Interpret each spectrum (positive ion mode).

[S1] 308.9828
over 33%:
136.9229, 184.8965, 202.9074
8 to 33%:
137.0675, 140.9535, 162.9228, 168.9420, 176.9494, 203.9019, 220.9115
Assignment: Likely inorganic or metal-containing ion. Confidence 0.65. Eluted at 390 s.

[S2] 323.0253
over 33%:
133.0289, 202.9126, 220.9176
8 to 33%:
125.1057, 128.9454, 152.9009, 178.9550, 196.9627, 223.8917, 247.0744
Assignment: Likely inorganic or metal-containing ion. Confidence 0.65. Eluted at 447 s.

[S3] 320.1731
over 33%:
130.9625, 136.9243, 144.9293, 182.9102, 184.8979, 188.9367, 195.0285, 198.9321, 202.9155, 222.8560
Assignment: Unassigned. Eluted at 429 s.

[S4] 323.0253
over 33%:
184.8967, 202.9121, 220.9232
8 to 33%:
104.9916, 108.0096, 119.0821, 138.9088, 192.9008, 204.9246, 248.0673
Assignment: Likely inorganic or metal-containing ion. Confidence 0.65. Eluted at 516 s.

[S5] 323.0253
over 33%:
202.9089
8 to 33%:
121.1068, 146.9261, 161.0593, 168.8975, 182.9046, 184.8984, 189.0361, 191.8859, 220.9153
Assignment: Likely inorganic or metal-containing ion. Confidence 0.65. Eluted at 465 s.

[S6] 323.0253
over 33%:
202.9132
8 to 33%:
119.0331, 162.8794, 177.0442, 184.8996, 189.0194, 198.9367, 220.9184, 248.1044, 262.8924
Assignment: Likely inorganic or metal-containing ion. Confidence 0.65. Eluted at 436 s.

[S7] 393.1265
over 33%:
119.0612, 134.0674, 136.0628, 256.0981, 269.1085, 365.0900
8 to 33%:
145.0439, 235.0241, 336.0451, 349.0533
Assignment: Small ions: 136.0628 C5H6N5+, 119.0612 C7H7N2+. Often a marker: 136.0628 (protonated adenine); isomers are possible. Eluted at 554 s.

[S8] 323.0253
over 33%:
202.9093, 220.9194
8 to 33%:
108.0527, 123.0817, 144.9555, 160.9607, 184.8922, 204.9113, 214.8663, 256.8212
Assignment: Likely inorganic or metal-containing ion. Confidence 0.65. Eluted at 453 s.

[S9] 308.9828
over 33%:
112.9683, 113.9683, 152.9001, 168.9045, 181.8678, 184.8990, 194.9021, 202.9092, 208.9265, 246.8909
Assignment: Likely inorganic or metal-containing ion. Confidence 0.65. Eluted at 445 s.

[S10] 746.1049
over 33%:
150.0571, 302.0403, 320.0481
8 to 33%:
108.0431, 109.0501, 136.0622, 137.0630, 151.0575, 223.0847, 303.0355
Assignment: Small ions: 136.0622 C5H6N5+, 109.0501 C3H9O4+. Often a marker: 136.0622 (protonated adenine); isomers are possible. Eluted at 465 s.

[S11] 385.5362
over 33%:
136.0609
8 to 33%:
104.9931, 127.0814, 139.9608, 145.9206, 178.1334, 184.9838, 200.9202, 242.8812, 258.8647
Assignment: Likely inorganic or metal-containing ion. Confidence 0.65. Eluted at 408 s.

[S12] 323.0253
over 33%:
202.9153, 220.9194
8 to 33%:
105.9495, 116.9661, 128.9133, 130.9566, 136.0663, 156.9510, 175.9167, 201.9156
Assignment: Likely inorganic or metal-containing ion. Confidence 0.65. Eluted at 505 s.

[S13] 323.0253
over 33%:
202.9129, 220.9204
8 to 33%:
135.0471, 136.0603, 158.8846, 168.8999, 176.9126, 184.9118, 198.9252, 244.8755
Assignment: Likely inorganic or metal-containing ion. Confidence 0.65. Eluted at 459 s.

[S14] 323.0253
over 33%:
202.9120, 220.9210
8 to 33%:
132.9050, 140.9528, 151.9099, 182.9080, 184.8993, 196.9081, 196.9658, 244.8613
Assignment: Likely inorganic or metal-containing ion. Confidence 0.65. Eluted at 414 s.

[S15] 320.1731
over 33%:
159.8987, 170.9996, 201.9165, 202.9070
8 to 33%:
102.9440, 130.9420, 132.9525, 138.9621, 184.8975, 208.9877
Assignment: Unassigned. Eluted at 529 s.

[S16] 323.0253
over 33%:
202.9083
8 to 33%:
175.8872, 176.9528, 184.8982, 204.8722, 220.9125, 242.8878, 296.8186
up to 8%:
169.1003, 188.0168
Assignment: Likely inorganic or metal-containing ion. Confidence 0.65. Eluted at 475 s.

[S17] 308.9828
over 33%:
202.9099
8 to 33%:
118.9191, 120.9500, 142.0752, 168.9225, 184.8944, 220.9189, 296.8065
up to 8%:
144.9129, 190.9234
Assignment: Likely inorganic or metal-containing ion. Confidence 0.65. Eluted at 440 s.

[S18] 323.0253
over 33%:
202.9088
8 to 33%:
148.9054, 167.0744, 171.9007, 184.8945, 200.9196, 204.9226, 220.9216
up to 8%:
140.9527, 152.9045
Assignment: Likely inorganic or metal-containing ion. Confidence 0.65. Eluted at 443 s.

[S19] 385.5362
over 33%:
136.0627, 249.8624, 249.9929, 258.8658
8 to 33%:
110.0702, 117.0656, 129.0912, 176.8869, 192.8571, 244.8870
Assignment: Small ions: 136.0627 C5H6N5+, 129.0912 C7H13O2+. Often a marker: 136.0627 (protonated adenine); isomers are possible. Eluted at 414 s.

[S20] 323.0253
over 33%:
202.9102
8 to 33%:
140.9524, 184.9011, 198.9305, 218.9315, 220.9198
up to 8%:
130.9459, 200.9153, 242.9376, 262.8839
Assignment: Likely inorganic or metal-containing ion. Confidence 0.65. Eluted at 420 s.

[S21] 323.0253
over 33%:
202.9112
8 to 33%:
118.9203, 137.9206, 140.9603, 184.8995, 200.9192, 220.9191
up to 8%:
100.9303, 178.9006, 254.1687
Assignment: Likely inorganic or metal-containing ion. Confidence 0.65. Eluted at 424 s.

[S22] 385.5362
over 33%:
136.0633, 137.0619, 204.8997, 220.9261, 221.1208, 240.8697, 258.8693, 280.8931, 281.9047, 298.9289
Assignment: Likely inorganic or metal-containing ion. Confidence 0.65. Eluted at 428 s.

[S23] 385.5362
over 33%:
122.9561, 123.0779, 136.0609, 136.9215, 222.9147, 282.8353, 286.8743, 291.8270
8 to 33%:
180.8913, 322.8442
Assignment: Likely inorganic or metal-containing ion. Confidence 0.65. Eluted at 454 s.

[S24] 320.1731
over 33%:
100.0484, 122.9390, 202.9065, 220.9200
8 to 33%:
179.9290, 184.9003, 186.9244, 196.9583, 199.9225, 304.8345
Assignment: No annotation. Eluted at 552 s.

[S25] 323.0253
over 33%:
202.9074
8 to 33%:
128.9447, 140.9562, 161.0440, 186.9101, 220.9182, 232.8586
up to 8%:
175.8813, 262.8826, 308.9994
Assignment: Likely inorganic or metal-containing ion. Confidence 0.65. Eluted at 398 s.

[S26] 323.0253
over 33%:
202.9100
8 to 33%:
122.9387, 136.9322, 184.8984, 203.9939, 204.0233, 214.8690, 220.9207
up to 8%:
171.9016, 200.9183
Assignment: Likely inorganic or metal-containing ion. Confidence 0.65. Eluted at 392 s.

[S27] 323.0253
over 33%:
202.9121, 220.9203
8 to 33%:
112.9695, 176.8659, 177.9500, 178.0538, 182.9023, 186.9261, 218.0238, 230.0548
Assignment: Likely inorganic or metal-containing ion. Confidence 0.65. Eluted at 522 s.

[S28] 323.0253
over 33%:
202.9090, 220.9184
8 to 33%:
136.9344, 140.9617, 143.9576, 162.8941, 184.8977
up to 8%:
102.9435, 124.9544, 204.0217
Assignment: Likely inorganic or metal-containing ion. Confidence 0.65. Eluted at 402 s.

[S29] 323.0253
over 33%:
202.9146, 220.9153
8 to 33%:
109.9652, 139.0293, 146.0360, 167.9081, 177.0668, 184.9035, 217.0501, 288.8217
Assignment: Likely inorganic or metal-containing ion. Confidence 0.65. Eluted at 500 s.

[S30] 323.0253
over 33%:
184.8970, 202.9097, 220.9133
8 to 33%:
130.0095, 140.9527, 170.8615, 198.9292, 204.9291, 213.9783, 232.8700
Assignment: Likely inorganic or metal-containing ion. Confidence 0.65. Eluted at 469 s.

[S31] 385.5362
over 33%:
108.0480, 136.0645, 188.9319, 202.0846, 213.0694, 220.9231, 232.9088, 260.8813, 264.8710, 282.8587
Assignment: Likely inorganic or metal-containing ion. Confidence 0.65. Eluted at 473 s.

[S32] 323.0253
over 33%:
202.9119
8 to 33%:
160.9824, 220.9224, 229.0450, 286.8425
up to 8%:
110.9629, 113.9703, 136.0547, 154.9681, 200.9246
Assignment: Likely inorganic or metal-containing ion. Confidence 0.65. Eluted at 430 s.

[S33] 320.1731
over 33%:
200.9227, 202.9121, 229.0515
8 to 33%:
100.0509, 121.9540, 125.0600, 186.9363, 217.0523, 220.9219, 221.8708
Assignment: Small ions: 125.0600 C7H9O2+, 100.0509 C3H6N3O+. Eluted at 473 s.

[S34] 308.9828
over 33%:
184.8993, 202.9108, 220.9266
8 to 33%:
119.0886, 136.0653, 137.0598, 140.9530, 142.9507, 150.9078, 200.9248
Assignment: Likely inorganic or metal-containing ion. Confidence 0.65. Eluted at 402 s.

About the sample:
Listed for the study as a whole: Human, Rat, Mouse, Monkey
MS platform: 6530 QTOF/MS
Material: liver microsomes
Time: 4 h
Study: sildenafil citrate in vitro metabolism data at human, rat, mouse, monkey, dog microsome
